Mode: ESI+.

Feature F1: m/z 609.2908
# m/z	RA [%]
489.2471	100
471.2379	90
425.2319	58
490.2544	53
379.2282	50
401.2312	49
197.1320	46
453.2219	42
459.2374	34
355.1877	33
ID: Tentative composition C31H45O12+. This scan alone may not settle the call. Confidence 0.80. Elutes at 3.4 min.
Fragment ions: 197.1320 C15H17+; 355.1877 C22H27O4+; 379.2282 C25H31O3+; 401.2312 C24H33O5+; 425.2319 C26H33O5+; 459.2374 C26H35O7+; 471.2379 C27H35O7+; 489.2471 C27H37O8+

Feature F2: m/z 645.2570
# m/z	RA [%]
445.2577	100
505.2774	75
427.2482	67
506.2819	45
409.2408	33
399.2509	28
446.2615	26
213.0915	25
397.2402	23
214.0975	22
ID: Likely formula C30H44O13S ([M+H]+, ion C30H45O13S+). Confidence 0.78. Elutes at 3.3 min.
Fragment ions: 213.0915 C14H13O2+; 399.2509 C25H35O4+; 505.2774 C28H41O8+

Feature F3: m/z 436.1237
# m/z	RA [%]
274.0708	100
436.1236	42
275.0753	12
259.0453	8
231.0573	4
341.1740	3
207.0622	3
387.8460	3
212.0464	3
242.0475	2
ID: Likely formula C20H21NO10 ([M+H]+, ion C20H22NO10+). Confidence 0.87. Elutes at 3.5 min.
Fragment ions: 259.0453 C10H11O8+; 274.0708 C14H12NO5+; 436.1236 precursor

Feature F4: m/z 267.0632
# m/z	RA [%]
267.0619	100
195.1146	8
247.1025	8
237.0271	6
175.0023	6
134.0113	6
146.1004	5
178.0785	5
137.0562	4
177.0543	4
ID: Ion formula C14H12NaO4+; adduct and structure open. Another ion of the same compound would help confirm this. Elutes at 3.4 min.

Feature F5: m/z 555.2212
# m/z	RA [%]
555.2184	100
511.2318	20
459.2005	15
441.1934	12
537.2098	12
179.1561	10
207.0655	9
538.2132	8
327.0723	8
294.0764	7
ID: Tentative composition C28H36NaO10+. This scan alone may not settle the call. Confidence 0.72. Elutes at 3.5 min.
Fragment ions: 207.0655 C11H11O4+; 327.0723 C14H15O9+; 441.1934 C25H29O7+; 511.2318 C27H36NaO8+; 537.2098 C28H34NaO9+; 555.2184 precursor

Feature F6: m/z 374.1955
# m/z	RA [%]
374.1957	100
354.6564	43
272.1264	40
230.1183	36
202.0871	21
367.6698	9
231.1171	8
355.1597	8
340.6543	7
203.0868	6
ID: Likely formula C21H27NO5 ([M+H]+, ion C21H28NO5+). This scan alone may not settle the call. Confidence 0.81. Elutes at 3.6 min.
Fragment ions: 202.0871 C12H12NO2+; 203.0868 C16H11+; 230.1183 C14H16NO2+; 231.1171 C18H15+; 272.1264 C16H18NO3+; 374.1957 precursor

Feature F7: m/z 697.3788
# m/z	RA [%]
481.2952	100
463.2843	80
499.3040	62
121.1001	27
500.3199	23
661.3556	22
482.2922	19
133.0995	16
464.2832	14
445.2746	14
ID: Likely formula C36H56O13 ([M+H]+, ion C36H57O13+). Elutes at 3.5 min.

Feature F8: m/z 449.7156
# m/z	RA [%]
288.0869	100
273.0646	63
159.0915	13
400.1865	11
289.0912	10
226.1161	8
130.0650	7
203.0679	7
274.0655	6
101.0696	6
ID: Small ions: 130.0650 C9H8N+, 101.0696 C4H9N2O+. No formula scored well. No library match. Elutes at 3.2 min.

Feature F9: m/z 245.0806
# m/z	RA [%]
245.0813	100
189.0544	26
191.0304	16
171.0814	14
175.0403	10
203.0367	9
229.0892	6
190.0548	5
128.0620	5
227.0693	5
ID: Ion formula C14H13O4+; adduct and structure open. Elutes at 3.8 min.

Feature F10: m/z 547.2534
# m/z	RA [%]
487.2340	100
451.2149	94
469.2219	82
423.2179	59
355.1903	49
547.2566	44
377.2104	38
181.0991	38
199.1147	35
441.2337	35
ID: Tentative composition C29H39O10+. Confidence 0.60. Elutes at 3.8 min.
Fragment ions: 355.1903 C22H27O4+; 377.2104 C25H29O3+; 423.2179 C26H31O5+; 451.2149 C27H31O6+; 469.2219 C27H33O7+; 487.2340 C27H35O8+; 547.2566 precursor

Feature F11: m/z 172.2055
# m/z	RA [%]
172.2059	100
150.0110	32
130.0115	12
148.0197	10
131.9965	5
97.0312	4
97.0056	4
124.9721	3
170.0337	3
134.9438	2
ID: Tentative composition C11H26N+. Elutes at 3.2 min.

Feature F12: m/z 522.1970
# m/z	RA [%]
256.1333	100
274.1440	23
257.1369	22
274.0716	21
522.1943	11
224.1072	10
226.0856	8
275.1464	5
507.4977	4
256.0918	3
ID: Likely formula C25H31NO11 ([M+H]+, ion C25H32NO11+). Confidence 0.78. Elutes at 3.7 min.
Fragment ions: 224.1072 C15H14NO+; 226.0856 C14H12NO2+; 256.1333 C16H18NO2+; 274.0716 C14H12NO5+; 274.1440 C16H20NO3+; 522.1943 precursor
Candidates for C25H31NO11 [M+H]+, with the chance of each: COc1c(C=CC(C)(C)OC2OC(COC(=O)CC(=O)O)C(O)C(O)C2O)c(=O)n(C)c2ccccc12 (in silico) (0.14); not listed (0.86)

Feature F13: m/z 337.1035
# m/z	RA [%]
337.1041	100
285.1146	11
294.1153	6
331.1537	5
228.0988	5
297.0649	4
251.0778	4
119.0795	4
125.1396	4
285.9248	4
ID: Tentative composition C20H17O5+. This scan alone may not settle the call. Elutes at 3.7 min.

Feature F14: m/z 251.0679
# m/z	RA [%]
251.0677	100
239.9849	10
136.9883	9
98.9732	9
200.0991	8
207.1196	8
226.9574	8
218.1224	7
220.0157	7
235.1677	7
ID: Ion formula C14H12NaO3+; adduct and structure open. Another ion of the same compound would help confirm this. Elutes at 3.4 min.

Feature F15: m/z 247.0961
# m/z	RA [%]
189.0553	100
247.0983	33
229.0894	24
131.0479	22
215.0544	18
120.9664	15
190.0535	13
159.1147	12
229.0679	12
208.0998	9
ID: Likely formula C14H14O4 ([M+H]+, ion C14H15O4+). Confidence 0.79. Elutes at 3.8 min.
Fragment ions: 131.0479 C9H7O+; 189.0553 C11H9O3+; 247.0983 precursor
Candidates for C14H14O4 [M+H]+, with the chance of each: Diallyl phthalate, C=CCOC(=O)c1ccccc1C(=O)OCC=C (0.16); 7-methoxy-8-(3-oxobutyl)chromen-2-one, COc1ccc2ccc(=O)oc2c1CCC(C)=O (0.04); not listed (0.80)

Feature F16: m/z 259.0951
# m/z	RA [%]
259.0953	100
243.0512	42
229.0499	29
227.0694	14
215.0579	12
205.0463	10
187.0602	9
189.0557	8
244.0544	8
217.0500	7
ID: Ion formula C15H15O4+; adduct and structure open. This scan alone may not settle the call. Elutes at 3.7 min.

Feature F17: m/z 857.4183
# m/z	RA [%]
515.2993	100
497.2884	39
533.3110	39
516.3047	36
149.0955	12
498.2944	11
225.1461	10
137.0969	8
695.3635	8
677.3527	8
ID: Likely formula C42H64O18 ([M+H]+, ion C42H65O18+). Confidence 0.84. Elutes at 3.5 min.
Fragment ions: 137.0969 C9H13O+; 149.0955 C10H13O+; 497.2884 C30H41O6+; 515.2993 C30H43O7+; 533.3110 C30H45O8+; 677.3527 C36H53O12+; 695.3635 C36H55O13+

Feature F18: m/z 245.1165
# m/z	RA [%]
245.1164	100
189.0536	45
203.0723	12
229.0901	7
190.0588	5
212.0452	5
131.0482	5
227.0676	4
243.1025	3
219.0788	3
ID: Likely formula C15H16O3 ([M+H]+, ion C15H17O3+). Confidence 0.87. Elutes at 3.4 min.
Fragment ions: 131.0482 C9H7O+; 189.0536 C11H9O3+; 245.1164 precursor
Candidates for C15H16O3 [M+H]+, with the chance of each: Osthole, COc1ccc2ccc(=O)oc2c1CC=C(C)C (0.20); 7-methoxy-8-[(E)-3-methylbut-1-enyl]chromen-2-one, COc1ccc2ccc(=O)oc2c1C=CC(C)C (0.03); not listed (0.77)

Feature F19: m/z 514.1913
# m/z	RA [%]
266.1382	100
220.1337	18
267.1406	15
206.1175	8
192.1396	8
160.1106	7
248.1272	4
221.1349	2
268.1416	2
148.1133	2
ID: Tentative composition C23H32NO12+. Another ion of the same compound would help confirm this. Confidence 0.69. Elutes at 3.3 min.
Fragment ions: 160.1106 C11H14N+; 192.1396 C12H18NO+; 206.1175 C12H16NO2+; 220.1337 C13H18NO2+; 266.1382 C14H20NO4+

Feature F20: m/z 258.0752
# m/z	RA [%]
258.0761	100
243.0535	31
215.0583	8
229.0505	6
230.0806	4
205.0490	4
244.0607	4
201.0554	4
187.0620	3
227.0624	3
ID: Likely formula C14H11NO4 ([M+H]+, ion C14H12NO4+). Confidence 0.85. Elutes at 3.7 min.
Fragment ions: 201.0554 C12H9O3+; 205.0490 C11H9O4+; 229.0505 C13H9O4+; 230.0806 C13H12NO3+; 244.0607 C13H10NO4+; 258.0761 precursor

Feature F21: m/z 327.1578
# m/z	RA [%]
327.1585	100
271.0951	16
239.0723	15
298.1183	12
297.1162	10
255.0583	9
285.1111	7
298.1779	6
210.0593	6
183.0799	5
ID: Tentative composition C20H23O4+. Elutes at 3.3 min.

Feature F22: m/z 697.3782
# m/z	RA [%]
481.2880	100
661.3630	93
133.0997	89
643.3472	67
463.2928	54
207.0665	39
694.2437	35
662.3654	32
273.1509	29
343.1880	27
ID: Tentative composition C36H57O13+. Confidence 0.63. Elutes at 3.1 min.
Fragment ions: 133.0997 C10H13+; 207.0665 C11H11O4+; 343.1880 C21H27O4+; 463.2928 C23H43O9+; 643.3472 C36H51O10+; 661.3630 C36H53O11+

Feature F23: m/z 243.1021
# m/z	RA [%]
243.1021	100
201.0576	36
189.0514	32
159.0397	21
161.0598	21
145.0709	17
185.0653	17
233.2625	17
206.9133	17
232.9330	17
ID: Ion formula C15H15O3+; adduct and structure open. This scan alone may not settle the call. Some main peaks are unassigned, so the spectrum may be mixed. Elutes at 3.4 min.

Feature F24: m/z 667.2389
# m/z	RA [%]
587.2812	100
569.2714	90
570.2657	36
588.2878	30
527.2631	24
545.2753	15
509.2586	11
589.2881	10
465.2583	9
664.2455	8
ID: Likely formula C30H44O13S ([M+Na]+, ion C30H44NaO13S+). Another ion of the same compound would help confirm this. Confidence 0.76. Elutes at 3.3 min.
Fragment ions: 465.2583 C27H38NaO5+; 545.2753 C28H42NaO9+; 569.2714 C30H42NaO9+; 587.2812 C30H44NaO10+

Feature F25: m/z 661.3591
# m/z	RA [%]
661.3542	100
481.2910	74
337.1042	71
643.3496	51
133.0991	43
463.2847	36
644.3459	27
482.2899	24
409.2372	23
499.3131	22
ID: Tentative composition C36H53O11+. Confidence 0.63. Elutes at 3.1 min.
Fragment ions: 337.1042 C20H17O5+; 409.2372 C26H33O4+; 463.2847 C30H39O4+; 481.2910 C30H41O5+; 643.3496 C36H51O10+; 661.3542 precursor

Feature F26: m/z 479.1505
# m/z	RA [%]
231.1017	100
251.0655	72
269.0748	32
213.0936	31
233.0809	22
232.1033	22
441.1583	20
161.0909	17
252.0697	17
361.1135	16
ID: Tentative composition C23H27O11+. This scan alone may not settle the call. Some main peaks are unassigned, so the spectrum may be mixed. Elutes at 3.6 min.

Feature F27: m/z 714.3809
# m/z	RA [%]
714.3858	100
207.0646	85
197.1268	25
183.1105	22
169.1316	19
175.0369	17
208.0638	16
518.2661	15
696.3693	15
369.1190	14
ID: Likely formula C35H51N7O9 ([M+H]+, ion C35H52N7O9+). This scan alone may not settle the call. Confidence 0.70. Elutes at 3.7 min.
Fragment ions: 518.2661 C30H36N3O5+; 696.3693 C35H50N7O8+; 714.3858 precursor
Candidates for C35H51N7O9 [M+H]+, with the chance of each: CC(C)C1NC(=O)C2CCCN2C(=O)C(C(C)C)NC(=O)C2CCCN2C(=O)C(C(C)O)NC(=O)CNC(=O)C(Cc2ccc(O)cc2)NC1=O (in silico) (0.13); not listed (0.87)

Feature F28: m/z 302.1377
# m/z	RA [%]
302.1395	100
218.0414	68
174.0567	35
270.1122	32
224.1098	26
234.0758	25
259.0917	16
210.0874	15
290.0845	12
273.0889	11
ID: Tentative composition C17H20NO4+. This scan alone may not settle the call. Elutes at 3.3 min.

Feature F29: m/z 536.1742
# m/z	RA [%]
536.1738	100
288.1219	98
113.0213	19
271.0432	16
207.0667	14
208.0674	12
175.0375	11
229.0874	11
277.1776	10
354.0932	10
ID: Tentative composition C23H31NNaO12+. This scan alone may not settle the call. Confidence 0.69. Elutes at 3.4 min.
Fragment ions: 113.0213 C3H6NaO3+; 207.0667 C11H11O4+; 229.0874 C14H13O3+; 354.0932 C17H17NNaO6+; 536.1738 precursor

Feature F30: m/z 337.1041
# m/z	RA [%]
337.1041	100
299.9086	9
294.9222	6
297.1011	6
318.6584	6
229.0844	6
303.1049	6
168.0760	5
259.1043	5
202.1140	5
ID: Tentative composition C20H17O5+. This scan alone may not settle the call. Elutes at 3.2 min.

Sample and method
Source: Citrus sinensis
MS platform: maXis 4G
Preparation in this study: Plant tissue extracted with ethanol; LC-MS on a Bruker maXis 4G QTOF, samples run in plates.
Hlb disease rating: 4.5
Material: Roots
Genotype: rootstock: 897 (Cleo x Flying Dragon Trifoliate)
Strain: Ruby Red
Health: Sick
Dataset: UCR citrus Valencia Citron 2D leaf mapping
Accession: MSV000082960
